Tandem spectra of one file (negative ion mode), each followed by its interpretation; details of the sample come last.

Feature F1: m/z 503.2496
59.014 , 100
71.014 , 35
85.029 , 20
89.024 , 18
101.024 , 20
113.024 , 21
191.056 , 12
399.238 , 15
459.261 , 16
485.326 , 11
Ion formula probably C24H39O11-. (p = 0.63). CE 27.5.
Peak formulas, by exact mass: 59.014 = C2H3O2-; 71.014 = C3H3O2-; 85.029 = C4H5O2-; 89.024 = C3H5O3-; 101.024 = C4H5O3-; 113.024 = C5H5O3-; 191.056 = C7H11O6-; 399.238 = C21H35O7-; 459.261 = C23H39O9- (loss of CO2)

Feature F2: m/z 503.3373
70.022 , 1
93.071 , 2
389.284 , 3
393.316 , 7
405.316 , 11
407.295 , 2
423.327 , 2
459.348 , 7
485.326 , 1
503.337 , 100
Composition C30H47O6-; not identified further. (p = 0.99). CE 27.5.
Peak formulas, by exact mass: 93.071 = C7H9-; 393.316 = C28H41O-; 423.327 = C29H43O2- (loss of CH4O4); 459.348 = C29H47O4- (loss of CO2); 503.337 = C30H47O6- (precursor)

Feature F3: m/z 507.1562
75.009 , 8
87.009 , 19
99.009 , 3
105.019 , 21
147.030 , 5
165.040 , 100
Low-mass fragments fit 105.019 C3H5O4-, 87.009 C3H3O3-, 75.009 C2H3O3-. Candidate ion formulas, none certain: C22H29N4O6P2- 0.09. CE 27.5.

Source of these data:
Organism listed for the study: Coffea arabica
MS platform: Q Exactive
Dataset: Reference metabolome of Coffea arabica, several tissues, redundant spectra removed
